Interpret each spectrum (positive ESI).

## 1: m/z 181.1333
ion 69.070: 7 C5H9+; ion 70.065: 7 C4H8N+; ion 85.076: 10 C4H9N2+ (C6H8O lost); ion 111.968: 14; ion 113.071: 8 C5H9N2O+ (C5H8 lost); ion 114.055: 5; ion 120.081: 13 C8H10N+ (C2H7NO lost); ion 121.084: 49; ion 124.050: 6; ion 124.112: 8 C8H14N+ (C2H3NO lost); ion 129.979: 7; ion 153.139: 100 C9H17N2+ (CO lost); ion 163.086: 7; ion 181.133: 71 C10H17N2O+ (precursor)
Annotation: Best ion formula, uncertain: C10H17N2O+. Retention time: 0.8 min.

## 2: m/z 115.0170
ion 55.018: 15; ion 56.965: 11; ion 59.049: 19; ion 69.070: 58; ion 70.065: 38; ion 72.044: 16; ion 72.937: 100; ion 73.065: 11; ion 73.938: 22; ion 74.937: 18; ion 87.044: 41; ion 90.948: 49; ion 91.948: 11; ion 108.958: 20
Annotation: No confident formula. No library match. Retention time: 0.1 min.

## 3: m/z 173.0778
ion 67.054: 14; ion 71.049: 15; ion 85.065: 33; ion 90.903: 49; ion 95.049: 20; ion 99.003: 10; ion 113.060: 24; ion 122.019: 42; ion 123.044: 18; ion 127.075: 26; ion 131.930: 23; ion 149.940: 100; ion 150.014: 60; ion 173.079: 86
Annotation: Best ion formula, uncertain: C6H14NaO4+. The call may need more than this one scan. Some main peaks are unassigned, so the spectrum may be mixed. Retention time: 1.3 min.

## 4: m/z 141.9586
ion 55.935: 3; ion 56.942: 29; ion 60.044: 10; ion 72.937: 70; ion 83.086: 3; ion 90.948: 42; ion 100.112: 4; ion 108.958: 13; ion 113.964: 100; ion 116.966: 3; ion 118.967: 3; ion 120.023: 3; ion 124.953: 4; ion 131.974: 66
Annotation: Likely inorganic or metal-containing ion. Retention time: 0.1 min.

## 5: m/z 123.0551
ion 53.039: 1; ion 67.054: 2 C5H7+ (CN2O lost); ion 69.080: 1; ion 79.054: 1; ion 80.049: 14 C5H6N+ (HNCO lost); ion 81.070: 5; ion 95.049: 4; ion 95.086: 2; ion 96.044: 6 C5H6NO+ (HCN lost); ion 100.024: 1; ion 106.029: 1 C6H4NO+ (NH3 lost); ion 106.037: 1; ion 112.039: 1; ion 123.055: 100 C6H7N2O+ (precursor)
Annotation: Likely Nicotinamide, NC(=O)c1cccnc1 (C6H6N2O, [M+H]+). Class: Pyridines and derivatives. Retention time: 0.5 min.
Candidates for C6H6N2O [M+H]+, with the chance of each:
  0.82 Nicotinamide, NC(=O)c1cccnc1
  0.18 other

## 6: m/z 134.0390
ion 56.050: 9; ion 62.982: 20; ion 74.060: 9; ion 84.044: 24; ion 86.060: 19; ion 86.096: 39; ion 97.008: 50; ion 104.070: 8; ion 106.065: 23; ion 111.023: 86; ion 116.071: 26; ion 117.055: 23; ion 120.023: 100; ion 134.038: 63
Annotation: Fragments with one fitting formula: 74.060 C3H8NO+, 56.050 C3H6N+. No confident formula. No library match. Retention time: 0.4 min.

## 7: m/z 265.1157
ion 86.060: 1 C4H8NO+; ion 95.086: 1 C7H11+; ion 101.071: 2 C4H9N2O+; ion 107.049: 2 C7H7O+; ion 136.076: 2 C8H10NO+; ion 158.060: 1 C10H8NO+; ion 163.047: 4 C6H8N2NaO2+; ion 164.985: 3; ion 165.064: 8 C6H10N2NaO2+; ion 182.042: 14 C6H9NNaO4+ (C5H9N lost); ion 219.113: 1; ion 221.127: 2; ion 247.107: 3; ion 265.116: 100 C11H18N2NaO4+ (precursor)
Annotation: Likely formula C11H18N2O4 ([M+Na]+, ion C11H18N2NaO4+). Retention time: 0.5 min.

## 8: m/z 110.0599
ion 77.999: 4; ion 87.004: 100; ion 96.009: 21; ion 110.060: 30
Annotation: Best ion formula, uncertain: C6H8NO+. Some main peaks are unassigned, so the spectrum may be mixed. Retention time: 0.2 min.

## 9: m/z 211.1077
ion 56.965: 4; ion 70.065: 100 C4H8N+; ion 86.060: 5 C4H8NO+; ion 86.096: 28 C5H12N+; ion 98.060: 61 C5H8NO+; ion 114.091: 8 C6H12NO+ (C4H3NO2 lost); ion 126.055: 10 C6H8NO2+ (C4H7NO lost); ion 138.128: 6; ion 168.049: 7; ion 177.055: 10; ion 181.133: 19; ion 183.113: 27 C9H15N2O2+ (CO lost); ion 183.149: 14; ion 211.109: 5 C10H15N2O3+ (precursor)
Annotation: Likely formula C10H14N2O3 ([M+H]+, ion C10H15N2O3+). Class: Carboxylic acids and derivatives. Retention time: 1.0 min.

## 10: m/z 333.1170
ion 90.977: 4; ion 108.042: 2 C4H7NNaO+; ion 165.063: 7 C6H10N2NaO2+; ion 191.042: 5 C7H8N2NaO3+; ion 220.070: 2 C8H11N3NaO3+; ion 248.064: 48 C9H11N3NaO4+ (C4H7NO lost); ion 333.117: 100 C13H18N4NaO5+ (precursor)
Annotation: Likely formula C13H18N4O5 ([M+Na]+, ion C13H18N4NaO5+). This ion alone may not settle the call. Retention time: 0.8 min.

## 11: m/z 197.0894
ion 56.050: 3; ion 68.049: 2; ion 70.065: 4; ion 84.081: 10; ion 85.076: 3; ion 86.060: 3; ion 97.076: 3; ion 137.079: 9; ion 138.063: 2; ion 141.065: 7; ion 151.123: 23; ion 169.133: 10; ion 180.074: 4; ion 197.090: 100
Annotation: Ion formula C7H14N2NaO3+; adduct and structure open. This ion alone may not settle the call. Retention time: 0.3 min.

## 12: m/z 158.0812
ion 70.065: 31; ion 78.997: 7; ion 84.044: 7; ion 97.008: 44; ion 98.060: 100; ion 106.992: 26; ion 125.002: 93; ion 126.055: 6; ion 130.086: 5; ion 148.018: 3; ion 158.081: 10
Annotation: Ion formula C7H12NO3+; adduct and structure open. Some main peaks are unassigned, so the spectrum may be mixed. Retention time: 0.7 min.

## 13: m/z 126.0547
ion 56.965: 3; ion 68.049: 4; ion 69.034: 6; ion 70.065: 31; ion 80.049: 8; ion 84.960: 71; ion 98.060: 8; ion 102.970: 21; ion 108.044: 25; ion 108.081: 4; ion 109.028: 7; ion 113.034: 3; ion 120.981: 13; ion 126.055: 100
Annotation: Likely formula C6H7NO2 ([M+H]+, ion C6H8NO2+). Retention time: 0.4 min.

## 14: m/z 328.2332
ion 59.049: 15 C3H7O+; ion 73.028: 7 C3H5O2+; ion 87.044: 7 C4H7O2+; ion 89.060: 100 C4H9O2+; ion 103.039: 6 C4H7O3+; ion 103.075: 9 C5H11O2+; ion 107.070: 4 C4H11O3+; ion 133.086: 50 C6H13O3+; ion 147.101: 8 C7H15O3+; ion 177.112: 16 C8H17O4+; ion 179.118: 6; ion 283.175: 28 C12H27O7+ (C2H7N lost); ion 305.133: 13; ion 311.206: 5 C14H31O7+ (NH3 lost)
Annotation: Likely formula C14H30O7 ([M+NH4]+, ion C14H34NO7+). Class: Organooxygen compounds. Retention time: 0.8 min.
Candidates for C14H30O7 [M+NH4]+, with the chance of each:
  0.38 CCOCCOCCOCCOCCOCCOCCO
  0.04 CCC(O)COCCOCCOCCOCCOCCO
  0.58 other

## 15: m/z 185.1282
ion 70.065: 3 C4H8N+; ion 72.081: 3; ion 84.960: 6; ion 86.060: 9 C4H8NO+ (C5H9NO lost); ion 86.096: 6 C5H12N+ (C4H5NO2 lost); ion 114.055: 3; ion 125.071: 4 C6H9N2O+ (C3H8O lost); ion 126.055: 3 C6H8NO2+ (C3H9N lost); ion 139.123: 73 C8H15N2+ (CH2O2 lost); ion 153.066: 9; ion 185.128: 100 C9H17N2O2+ (precursor)
Annotation: Best ion formula, uncertain: C9H17N2O2+. Retention time: 0.4 min.

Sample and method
Sample origin: Labrenzia alba
Acquired on: Q Exactive Plus
Preparation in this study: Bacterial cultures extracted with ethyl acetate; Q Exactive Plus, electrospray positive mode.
Method: Q Exactive Plus, positive ESI
Material: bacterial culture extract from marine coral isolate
Extract: ethyl acetate
Project: 18 Bacterial Strains 03092020
